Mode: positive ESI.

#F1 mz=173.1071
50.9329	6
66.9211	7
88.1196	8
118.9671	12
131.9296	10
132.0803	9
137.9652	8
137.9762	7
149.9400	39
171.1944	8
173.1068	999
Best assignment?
Ion formula probably C11H13N2+. A better scan would help confirm this. tR 9.6 min.

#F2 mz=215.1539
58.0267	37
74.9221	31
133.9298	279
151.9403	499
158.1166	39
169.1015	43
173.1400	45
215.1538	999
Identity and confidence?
Ion formula probably C14H19N2+. This ion alone may not settle the call. tR 9.6 min.

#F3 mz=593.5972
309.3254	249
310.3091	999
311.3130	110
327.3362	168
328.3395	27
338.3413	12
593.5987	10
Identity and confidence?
[M+H]+ of C38H76N2O2; probably CCCCCCCCCCCCCCCCCC(=O)NCCNC(=O)CCCCCCCCCCCCCCCCC or a near isomer. Class: Fatty Acyls. tR 9.7 min.
Peak assignments: m/z 309.3254 C20H41N2+; m/z 310.3091 C20H40NO+; m/z 327.3362 C20H43N2O+; m/z 593.5987 C38H77N2O2+ (precursor)
Chance of each structure for C38H76N2O2 [M+H]+: CCCCCCCCCCCCCCCCCC(=O)NCCNC(=O)CCCCCCCCCCCCCCCCC 0.75; not listed 0.25

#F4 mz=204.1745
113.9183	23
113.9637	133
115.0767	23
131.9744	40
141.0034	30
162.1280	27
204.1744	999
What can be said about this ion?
Ion formula probably C14H22N+. A better scan would help confirm this. tR 9.7 min.

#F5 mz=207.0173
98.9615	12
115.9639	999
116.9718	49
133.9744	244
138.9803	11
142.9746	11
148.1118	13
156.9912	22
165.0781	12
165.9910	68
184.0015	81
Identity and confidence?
Likely inorganic or metal-containing ion. tR 9.7 min.

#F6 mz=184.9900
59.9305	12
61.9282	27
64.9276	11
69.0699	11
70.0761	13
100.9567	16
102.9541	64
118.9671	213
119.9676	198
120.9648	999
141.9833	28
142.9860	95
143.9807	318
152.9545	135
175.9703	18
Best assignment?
Likely inorganic or metal-containing ion. tR 9.7 min.

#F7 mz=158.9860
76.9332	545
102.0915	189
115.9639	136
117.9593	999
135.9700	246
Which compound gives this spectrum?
Likely inorganic or metal-containing ion. tR 9.7 min.

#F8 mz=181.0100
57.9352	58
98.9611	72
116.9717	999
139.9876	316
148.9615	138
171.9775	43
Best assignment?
Likely inorganic or metal-containing ion. tR 9.7 min.

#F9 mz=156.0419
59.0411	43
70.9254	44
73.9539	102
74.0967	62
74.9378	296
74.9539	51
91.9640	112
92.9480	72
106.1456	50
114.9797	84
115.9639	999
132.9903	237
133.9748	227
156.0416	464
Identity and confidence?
Likely inorganic or metal-containing ion. tR 9.7 min.

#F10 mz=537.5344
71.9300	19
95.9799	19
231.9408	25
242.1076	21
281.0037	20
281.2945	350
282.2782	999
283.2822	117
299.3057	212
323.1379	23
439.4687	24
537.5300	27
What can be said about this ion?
[M+H]+ of C34H68N2O2; a weak lead is N-[2-(hexadecanoylamino)ethyl]hexadecanamide, CCCCCCCCCCCCCCCC(=O)NCCNC(=O)CCCCCCCCCCCCCCC or something close to it. tR 9.7 min.
Peak assignments: m/z 281.2945 C18H37N2+; m/z 282.2782 C18H36NO+; m/z 299.3057 C18H39N2O+; m/z 537.5300 C34H69N2O2+ (precursor)
Chance of each structure for C34H68N2O2 [M+H]+: N-[2-(hexadecanoylamino)ethyl]hexadecanamide, CCCCCCCCCCCCCCCC(=O)NCCNC(=O)CCCCCCCCCCCCCCC 0.68; not listed 0.32

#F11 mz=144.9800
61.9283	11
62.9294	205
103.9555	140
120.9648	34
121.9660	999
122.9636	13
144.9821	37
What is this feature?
Likely inorganic or metal-containing ion. A better scan would help confirm this. tR 9.7 min.

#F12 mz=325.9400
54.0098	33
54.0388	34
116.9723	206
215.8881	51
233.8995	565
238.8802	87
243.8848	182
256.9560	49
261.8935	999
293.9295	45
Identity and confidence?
Likely inorganic or metal-containing ion. tR 9.7 min.

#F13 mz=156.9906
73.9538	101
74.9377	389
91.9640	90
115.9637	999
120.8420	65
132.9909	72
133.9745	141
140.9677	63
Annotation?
Likely inorganic or metal-containing ion. tR 9.8 min.

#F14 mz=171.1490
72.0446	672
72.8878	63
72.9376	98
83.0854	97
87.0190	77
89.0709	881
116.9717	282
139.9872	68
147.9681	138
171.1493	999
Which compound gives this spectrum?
[M+H]+ of C9H18N2O; best candidate, uncertain: 3-Cyclohexyl-1,1-dimethylurea, CN(C)C(=O)NC1CCCCC1. tR 9.8 min.
Peak assignments: m/z 72.0446 C3H6NO+; m/z 83.0854 C6H11+; m/z 89.0709 C3H9N2O+; m/z 171.1493 C9H19N2O+ (precursor)
Chance of each structure for C9H18N2O [M+H]+: 3-Cyclohexyl-1,1-dimethylurea, CN(C)C(=O)NC1CCCCC1 0.58; not listed 0.42

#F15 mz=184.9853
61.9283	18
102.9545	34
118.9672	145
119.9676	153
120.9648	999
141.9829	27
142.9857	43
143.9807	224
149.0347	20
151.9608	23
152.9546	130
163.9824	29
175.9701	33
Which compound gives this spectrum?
Likely inorganic or metal-containing ion. tR 9.9 min.

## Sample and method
Organism or sample type: Rattus
Instrument: Q Exactive
Study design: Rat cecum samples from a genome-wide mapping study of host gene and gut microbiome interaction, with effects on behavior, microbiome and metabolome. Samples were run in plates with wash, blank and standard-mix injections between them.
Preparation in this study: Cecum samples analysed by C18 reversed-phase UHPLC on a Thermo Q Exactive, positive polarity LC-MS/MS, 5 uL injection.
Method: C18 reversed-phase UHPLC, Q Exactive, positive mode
Material: cecum
Data set: SEED - Rat Cecum
Keywords: SEED, CMI, rat, cecum
